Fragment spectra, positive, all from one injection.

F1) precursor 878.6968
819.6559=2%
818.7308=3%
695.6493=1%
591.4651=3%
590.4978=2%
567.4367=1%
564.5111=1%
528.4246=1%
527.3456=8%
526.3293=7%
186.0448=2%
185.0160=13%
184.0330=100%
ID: Ion formula probably C52H97NO7P+. A better scan would help confirm this. Much of the strong signal is not assigned to this ion. Retention 1409 s.

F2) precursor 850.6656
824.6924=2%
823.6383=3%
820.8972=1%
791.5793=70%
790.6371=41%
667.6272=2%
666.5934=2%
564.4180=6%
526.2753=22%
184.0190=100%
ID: Ion formula probably C50H93NO7P+. Much of the strong signal is not assigned to this ion. Retention 1416 s.

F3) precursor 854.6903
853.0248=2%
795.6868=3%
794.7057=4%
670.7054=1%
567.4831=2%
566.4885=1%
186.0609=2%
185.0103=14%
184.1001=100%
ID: Tentatively the lipid PC O-42:4 (C50H94NO7P, [M+H]+). The selected precursor is its M+2 isotope peak. Confidence 0.61. Retention 1426 s.

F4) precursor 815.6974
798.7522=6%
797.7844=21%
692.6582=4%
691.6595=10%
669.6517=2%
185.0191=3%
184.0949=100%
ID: Ion formula probably C47H96N2O6P+. A better scan would help confirm this. Retention 1428 s.

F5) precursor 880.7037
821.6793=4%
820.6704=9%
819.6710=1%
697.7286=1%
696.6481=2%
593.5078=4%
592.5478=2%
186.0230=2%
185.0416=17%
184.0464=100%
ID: Ion formula probably C52H97NO7P+. The selected precursor is its M+2 isotope peak. Retention 1429 s.

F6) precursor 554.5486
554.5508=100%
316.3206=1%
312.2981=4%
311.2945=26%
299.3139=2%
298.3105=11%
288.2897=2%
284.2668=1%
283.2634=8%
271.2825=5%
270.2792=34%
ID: Ion formula probably C35H72NO3+. A better scan would help confirm this. Confidence 0.80. Retention 1429 s.
Peaks: 270.2792 C17H36NO+; 283.2634 C18H35O2+; 288.2897 C17H38NO2+; 298.3105 C19H40NO+; 311.2945 C20H39O2+; 554.5508 C35H72NO3+ precursor

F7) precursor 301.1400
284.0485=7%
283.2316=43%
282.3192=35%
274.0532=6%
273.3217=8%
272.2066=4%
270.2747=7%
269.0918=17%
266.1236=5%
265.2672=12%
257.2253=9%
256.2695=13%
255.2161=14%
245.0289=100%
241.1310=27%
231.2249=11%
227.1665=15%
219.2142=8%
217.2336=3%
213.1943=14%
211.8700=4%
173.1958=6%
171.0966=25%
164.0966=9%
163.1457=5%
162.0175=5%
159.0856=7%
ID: Ion formula probably C16H22NaO4+. A better scan would help confirm this. Retention 1431 s.

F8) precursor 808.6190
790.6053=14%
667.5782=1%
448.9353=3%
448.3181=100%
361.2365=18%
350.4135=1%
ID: Ion formula probably C47H87NO7P+. Confidence 0.50. Retention 1431 s.
Peaks: 361.2365 C22H33O4+; 448.3181 C23H47NO5P+

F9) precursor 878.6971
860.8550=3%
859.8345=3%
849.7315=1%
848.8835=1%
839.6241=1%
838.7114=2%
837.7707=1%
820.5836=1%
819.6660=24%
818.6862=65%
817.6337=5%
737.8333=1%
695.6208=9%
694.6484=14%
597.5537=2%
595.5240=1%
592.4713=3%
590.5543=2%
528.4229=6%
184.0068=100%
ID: C52H97NO7P+; most likely C52H96NO7P as [M+H]+. No structure assigned. A better scan would help confirm this. Confidence 0.75. Retention 1437 s.
Peaks: 694.6484 C47H84NO2+

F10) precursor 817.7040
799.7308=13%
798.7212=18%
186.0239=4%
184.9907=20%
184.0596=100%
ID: Ion formula probably C47H96N2O6P+. The selected precursor is its M+2 isotope peak. Retention 1439 s.

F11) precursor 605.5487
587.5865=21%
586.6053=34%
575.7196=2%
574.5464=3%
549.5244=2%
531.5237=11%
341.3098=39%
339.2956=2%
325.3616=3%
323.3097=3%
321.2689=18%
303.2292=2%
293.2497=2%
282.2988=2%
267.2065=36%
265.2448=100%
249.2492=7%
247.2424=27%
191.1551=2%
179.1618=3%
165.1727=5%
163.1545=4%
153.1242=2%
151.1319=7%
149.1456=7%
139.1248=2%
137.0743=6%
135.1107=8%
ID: Ion formula probably C39H73O4+. Much of the strong signal is not assigned to this ion. Retention 1446 s.

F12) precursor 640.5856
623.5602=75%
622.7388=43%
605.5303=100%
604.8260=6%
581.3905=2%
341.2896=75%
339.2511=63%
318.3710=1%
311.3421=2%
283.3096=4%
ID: The ion is C39H78NO5+. A better scan would help confirm this. Retention 1448 s.

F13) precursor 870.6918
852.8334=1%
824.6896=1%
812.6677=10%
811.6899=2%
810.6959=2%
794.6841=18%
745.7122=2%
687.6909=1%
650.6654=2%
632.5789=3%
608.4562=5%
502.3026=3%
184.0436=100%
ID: Tentatively the lipid PC 42:2 (C50H97NO8P, [M]+). Confidence 0.63. Retention 1451 s.

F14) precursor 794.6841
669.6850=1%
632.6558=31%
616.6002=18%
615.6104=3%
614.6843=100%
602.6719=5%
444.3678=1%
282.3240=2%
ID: The ion is C48H92NO7+. A better scan would help confirm this. Retention 1455 s.

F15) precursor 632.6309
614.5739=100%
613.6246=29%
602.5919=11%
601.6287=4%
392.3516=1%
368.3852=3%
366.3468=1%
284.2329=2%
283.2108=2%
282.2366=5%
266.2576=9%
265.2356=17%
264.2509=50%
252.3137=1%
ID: The ion is C42H82NO2+. A better scan would help confirm this. Much of the strong signal is not assigned to this ion. Retention 1457 s.

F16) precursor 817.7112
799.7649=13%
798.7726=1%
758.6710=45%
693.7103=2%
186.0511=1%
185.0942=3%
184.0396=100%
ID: Ion formula probably C47H98N2O6P+. A better scan would help confirm this. Retention 1461 s.

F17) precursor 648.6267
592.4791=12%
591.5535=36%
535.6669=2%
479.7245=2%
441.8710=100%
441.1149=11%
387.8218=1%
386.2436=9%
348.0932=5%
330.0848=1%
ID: The ion is C42H82NO3+. A better scan would help confirm this. Retention 1465 s.

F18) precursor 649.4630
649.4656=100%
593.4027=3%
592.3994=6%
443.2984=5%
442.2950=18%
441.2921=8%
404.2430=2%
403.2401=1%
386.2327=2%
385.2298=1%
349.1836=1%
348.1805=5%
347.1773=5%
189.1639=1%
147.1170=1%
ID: Ion formula probably C42H64O3P+. The selected precursor is its M+2 isotope peak. Retention 1473 s.

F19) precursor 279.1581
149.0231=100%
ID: C16H23O4+; most likely C16H22O4 as [M+H]+. No structure assigned. Class: Benzene and substituted derivatives. A better scan would help confirm this. Confidence 0.81. Retention 1473 s.
Possible structures for C16H22O4 [M+H]+ (probability): Dibutyl phthalate, CCCCOC(=O)c1ccccc1C(=O)OCCCC: 25%; Diisobutyl phthalate, CC(C)COC(=O)c1ccccc1C(=O)OCC(C)C: 7%; Octyl hydrogen phthalate, CCCCCCCCOC(=O)c1ccccc1C(=O)O: 5%; something else: 63%
Peaks: 149.0231 C8H5O3+

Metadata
Species: Homo sapiens
Sample: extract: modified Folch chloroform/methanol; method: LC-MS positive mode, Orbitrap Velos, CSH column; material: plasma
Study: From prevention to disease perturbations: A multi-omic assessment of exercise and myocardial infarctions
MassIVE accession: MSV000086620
